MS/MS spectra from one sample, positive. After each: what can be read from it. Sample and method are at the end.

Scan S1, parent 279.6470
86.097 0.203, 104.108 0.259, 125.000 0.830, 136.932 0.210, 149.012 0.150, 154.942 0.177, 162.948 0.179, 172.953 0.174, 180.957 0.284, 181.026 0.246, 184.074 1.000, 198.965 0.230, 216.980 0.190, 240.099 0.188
No annotation. RT = 6.8 min

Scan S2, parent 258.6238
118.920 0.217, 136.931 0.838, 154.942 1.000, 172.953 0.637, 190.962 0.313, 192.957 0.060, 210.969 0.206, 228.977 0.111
Reads as inorganic or metal-containing ion. Confidence 0.80. RT = 6.8 min

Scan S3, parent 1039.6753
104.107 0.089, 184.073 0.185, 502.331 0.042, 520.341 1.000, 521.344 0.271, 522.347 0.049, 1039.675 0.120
Ion formula probably C52H101N2O14P2+. Some main peaks are unassigned, so the spectrum may be mixed. RT = 6.8 min

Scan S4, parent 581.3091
98.984 0.135 <H4O4P+>, 121.101 0.070 <C9H13+>, 135.118 0.040, 155.011 1.000 <C3H8O5P+>, 156.014 0.048, 247.242 0.078 <C18H31+>, 265.254 0.209 <C18H33O+>, 266.259 0.059, 317.060 0.112, 339.289 0.349 <C21H39O3+>, 340.292 0.066, 475.212 0.049
Tentatively the lipid LPI 18:1 (C27H51O12P, [M+H-H2O]+). Confidence 0.54. RT = 6.9 min

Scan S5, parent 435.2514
93.070 0.085 <C7H9+>, 95.086 0.135 <C7H11+>, 97.103 0.067, 98.985 0.313 <H4O4P+>, 109.100 0.063, 121.105 0.070, 147.115 0.059, 155.010 0.138 <C3H8O5P+>, 161.132 0.078 <C12H17+>, 173.022 0.069 <C3H10O6P+>, 245.228 0.102 <C18H29+>, 263.237 0.170 <C18H31O+>, 337.274 1.000 <C21H37O3+ (H3PO4 lost)>, 338.276 0.293
Tentatively the lipid LPA 18:2 (C21H39O7P, [M+H]+). Confidence 0.57. RT = 7.1 min

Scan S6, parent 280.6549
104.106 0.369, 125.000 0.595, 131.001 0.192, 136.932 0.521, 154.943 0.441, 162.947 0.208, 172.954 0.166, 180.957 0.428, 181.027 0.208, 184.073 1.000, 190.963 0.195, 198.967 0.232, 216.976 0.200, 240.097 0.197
Reads as inorganic or metal-containing ion. This scan alone may not settle the call. Confidence 0.77. RT = 7.1 min

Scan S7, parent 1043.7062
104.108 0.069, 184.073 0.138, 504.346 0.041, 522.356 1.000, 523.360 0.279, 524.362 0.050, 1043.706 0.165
Ion formula C52H105N2O14P2+; adduct and structure open. Some main peaks are unassigned, so the spectrum may be mixed. RT = 7.2 min

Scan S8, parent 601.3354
155.010 0.153 <C3H8O5P+>, 261.037 0.045 <C6H14O9P+>, 341.305 1.000 <C21H41O3+>, 342.309 0.271
Likely the lipid LPI 18:0 (C27H53O12P, [M+H]+). Confidence 0.78. RT = 7.4 min

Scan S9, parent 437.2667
83.087 0.045 <C6H11+>, 95.085 0.069 <C7H11+>, 97.103 0.059, 98.985 0.131, 121.104 0.107, 135.114 0.049, 149.134 0.040, 155.010 0.074 <C3H8O5P+>, 158.088 0.051, 173.022 0.112 <C3H10O6P+>, 265.255 0.045, 339.289 1.000 <C21H39O3+ (H3PO4 lost)>, 340.293 0.131
Likely formula C21H41O7P ([M+H]+, ion C21H42O7P+). Class: Glycerophospholipids. This scan alone may not settle the call. Confidence 0.88. RT = 7.5 min

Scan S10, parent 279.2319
67.055 0.242 <C5H7+>, 81.071 0.745 <C6H9+>, 93.072 0.098, 95.086 1.000 <C7H11+>, 96.090 0.091, 107.086 0.091 <C8H11+>, 109.101 0.526 <C8H13+>, 121.102 0.117 <C9H13+>, 123.117 0.241 <C9H15+>, 131.086 0.102 <C10H11+>, 135.118 0.123 <C10H15+>, 149.135 0.084, 261.222 0.068 <C18H29O+ (H2O lost)>, 279.232 0.166 <C18H31O2+ precursor>
Likely the lipid FA 18:3 (C18H30O2, [M+H]+). Confidence 0.82. RT = 8.2 min

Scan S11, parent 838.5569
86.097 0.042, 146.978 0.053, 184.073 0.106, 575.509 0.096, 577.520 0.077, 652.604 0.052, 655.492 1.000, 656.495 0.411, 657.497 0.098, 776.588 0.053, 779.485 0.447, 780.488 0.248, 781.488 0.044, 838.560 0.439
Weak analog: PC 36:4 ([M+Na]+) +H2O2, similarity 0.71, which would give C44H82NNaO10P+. Losses from the precursor: C3H9N to 779.485. RT = 8.7 min

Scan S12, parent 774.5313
184.073 1.000 <C5H15NO4P+>, 185.077 0.097, 263.236 0.042, 279.230 0.084, 337.274 0.143 <C21H37O3+>, 340.284 0.048, 353.269 0.062 <C21H37O4+>, 613.491 0.046, 615.505 0.049, 633.510 0.171 <C39H69O6+>, 634.506 0.072 <C38H68NO6+>
Ion formula C41H77NO10P+; adduct and structure open. Class: Glycerophospholipids. This scan alone may not settle the call. Confidence 0.94. RT = 8.7 min

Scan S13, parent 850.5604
184.072 0.488 <C9H12O4+•>, 185.077 0.065, 262.258 0.048, 508.470 0.092, 526.484 0.050 <C32H64NO4+>, 575.501 0.051, 591.538 0.048, 667.492 1.000, 668.493 0.460, 669.507 0.101 <C35H74O9P+>, 791.483 0.396, 792.490 0.338, 793.490 0.088, 850.565 0.419 <C47H81NO10P+ precursor>
Ion formula probably C47H81NO10P+. This spectrum alone may not be enough to confirm it. Confidence 0.67. RT = 9.1 min

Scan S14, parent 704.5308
244.228 0.131 <C14H30NO2+>, 262.253 0.392 <C18H32N+>, 263.242 0.075, 280.264 0.460 <C18H34NO+>, 281.265 0.094, 298.274 0.266 <C18H36NO2+>, 316.283 0.071, 488.445 0.066, 506.461 0.231, 507.457 0.106 <C36H59O+>, 524.468 1.000 <C32H62NO4+>, 525.470 0.388, 542.478 0.460 <C32H64NO5+>, 543.484 0.148
Tentatively the lipid HexCer 32:1;O4 (C38H73NO10, [M+H]+). Confidence 0.67. RT = 9.1 min

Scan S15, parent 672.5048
230.212 0.047 <C13H28NO2+>, 233.226 0.076 <C17H29+>, 245.227 0.050 <C18H29+>, 248.238 0.180 <C17H30N+>, 250.253 0.127 <C17H32N+>, 262.253 1.000 <C18H32N+>, 263.257 0.205, 280.263 0.150 <C18H34NO+>, 462.435 0.077, 474.431 0.265 <C31H56NO2+>, 475.434 0.093, 476.445 0.061 <C31H58NO2+>, 492.443 0.193 <C31H58NO3+>, 493.449 0.053
Likely the lipid HexCer 31:2;O3 (C37H69NO9, [M+H]+). Confidence 0.81. RT = 9.1 min

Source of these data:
Source given for the study: food metagenome
Mass spectrometer: maXis
Material: Lentils_dry_cooked_NS_as_to_fat_added_in_cooking
Method: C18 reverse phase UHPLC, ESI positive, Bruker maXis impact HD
Extract: ethanol-water (19:1)
Setting: solid material, frozen
Food category: food_source_plant
Dataset: GFOP - Food - Beverage - Data set 1
Keywords: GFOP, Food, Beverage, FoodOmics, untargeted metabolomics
